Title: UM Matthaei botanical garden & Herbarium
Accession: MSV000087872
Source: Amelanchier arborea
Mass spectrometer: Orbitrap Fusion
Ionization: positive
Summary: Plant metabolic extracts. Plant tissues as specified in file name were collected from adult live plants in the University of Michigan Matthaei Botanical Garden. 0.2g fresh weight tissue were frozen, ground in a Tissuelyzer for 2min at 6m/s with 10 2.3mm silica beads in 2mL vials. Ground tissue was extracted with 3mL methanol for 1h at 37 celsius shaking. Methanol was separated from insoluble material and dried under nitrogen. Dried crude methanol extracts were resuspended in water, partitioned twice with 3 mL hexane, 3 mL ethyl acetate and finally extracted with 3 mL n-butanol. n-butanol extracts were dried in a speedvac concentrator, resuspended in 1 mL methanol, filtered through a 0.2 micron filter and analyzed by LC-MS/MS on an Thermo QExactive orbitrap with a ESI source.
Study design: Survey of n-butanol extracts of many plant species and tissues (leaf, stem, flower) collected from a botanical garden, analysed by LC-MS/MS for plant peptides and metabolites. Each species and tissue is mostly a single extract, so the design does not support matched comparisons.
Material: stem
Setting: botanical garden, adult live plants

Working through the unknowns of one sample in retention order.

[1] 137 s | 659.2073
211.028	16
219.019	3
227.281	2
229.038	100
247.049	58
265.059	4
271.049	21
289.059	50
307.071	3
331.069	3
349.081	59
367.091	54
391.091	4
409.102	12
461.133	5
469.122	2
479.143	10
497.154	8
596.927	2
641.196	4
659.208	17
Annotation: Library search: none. Formula candidates: C31H35N2O14+ (96% of fragment height). Precursor loses C6H12O6 to 479.143.

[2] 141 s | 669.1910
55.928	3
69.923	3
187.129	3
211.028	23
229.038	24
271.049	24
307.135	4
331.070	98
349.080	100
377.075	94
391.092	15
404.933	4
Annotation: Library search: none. No confident formula.

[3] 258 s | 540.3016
85.029	4
127.039	3
135.117	3
137.060	3
145.050	6	C6H9O4+
151.075	9	C9H11O2+
153.128	32	C10H17O+
189.091	7	C12H13O2+
219.102	100	C13H15O3+
249.113	4
255.100	2
285.111	2
287.128	13	C17H19O4+
313.144	14
331.154	30
540.303	6	C24H46NO12+ (precursor)
Annotation: Best ion formula, uncertain: C24H46NO12+.

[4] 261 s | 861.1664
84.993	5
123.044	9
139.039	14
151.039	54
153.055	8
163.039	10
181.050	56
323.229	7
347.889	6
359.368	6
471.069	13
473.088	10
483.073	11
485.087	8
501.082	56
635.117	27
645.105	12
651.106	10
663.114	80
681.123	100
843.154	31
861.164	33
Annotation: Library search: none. No confident formula. Precursor loses H2O to 843.154. Fragments with one fitting formula: 153.055 C8H9O3+, 123.044 C7H7O2+.

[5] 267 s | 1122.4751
123.954	3
129.018	3
233.116	4
249.112	100	C14H17O4+
251.127	5	C14H19O4+
267.123	14	C14H19O5+
318.266	3
361.165	24	C20H25O6+
384.736	3
524.993	3
643.140	3
Annotation: Ion C54H76NO24+, likely [2M+NH4]+ of C27H36O12; structure open. Another ion of the same compound would help confirm this.

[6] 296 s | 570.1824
97.029	100	C5H5O2+
115.870	3
126.873	4
127.085	3
154.112	3
154.990	3
157.154	4
217.177	3
237.075	10	C12H13O5+
249.112	17	C14H17O4+
287.223	3
335.095	13
370.697	4
Annotation: Best ion formula, uncertain: C25H32NO14+.

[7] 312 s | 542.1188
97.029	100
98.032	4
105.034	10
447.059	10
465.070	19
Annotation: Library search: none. Formula candidates: C28H20N3O9+ (89% of fragment height). Fragments with one fitting formula: 97.029 C5H5O2+.

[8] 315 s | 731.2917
110.083	3
122.130	4
151.039	12	C8H7O3+
153.054	6	C8H9O3+
216.977	3
228.826	3
327.123	15	C19H19O5+
335.096	10	C13H19O10+
335.133	5	C14H23O9+
341.141	5
343.153	4
359.149	100	C20H23O6+
371.148	5	C21H23O6+
405.737	3
408.001	3
505.436	3
546.862	3
Annotation: Best ion formula, uncertain: C37H47O15+.

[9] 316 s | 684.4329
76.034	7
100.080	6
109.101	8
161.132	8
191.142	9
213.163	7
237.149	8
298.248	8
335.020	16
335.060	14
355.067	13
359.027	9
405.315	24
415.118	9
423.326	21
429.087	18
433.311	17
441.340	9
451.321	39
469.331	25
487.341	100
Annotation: Ion C36H62NO11+, likely [M+NH4]+ of C36H58O11; structure open.

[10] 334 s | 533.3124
75.004	3
83.050	3	C5H7O+
105.034	3	C7H5O+
159.118	3	C12H15+
171.117	3	C13H15+
173.132	7	C13H17+
203.180	3	C15H23+
217.122	3	C14H17O2+
219.138	4	C14H19O2+
221.153	3	C14H21O2+
239.165	4	C14H23O3+
245.154	4	C16H21O2+
263.165	9	C16H23O3+
271.700	3
335.156	10
373.238	3	C23H33O4+
387.250	5
431.240	6
469.296	9	C29H41O5+
471.312	4	C29H43O5+
487.305	34	C29H43O6+
497.288	4	C30H41O6+
515.303	6	C30H43O7+
533.311	100	C30H45O8+ (precursor)
Annotation: Best ion formula, uncertain: C30H45O8+.
Candidates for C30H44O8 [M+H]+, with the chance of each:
- CC1CCC2(C(=O)O)CCC3(C)C(=CCC4C5(C)CC(=O)OCC(CO)(C(=O)O)C5CCC43C)C2C1(C)O, p=0.12
- other, p=0.88

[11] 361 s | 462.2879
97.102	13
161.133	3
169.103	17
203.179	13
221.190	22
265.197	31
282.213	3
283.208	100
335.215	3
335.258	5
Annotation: Best ion formula, uncertain: C26H40NO6+. A better scan would help confirm this.
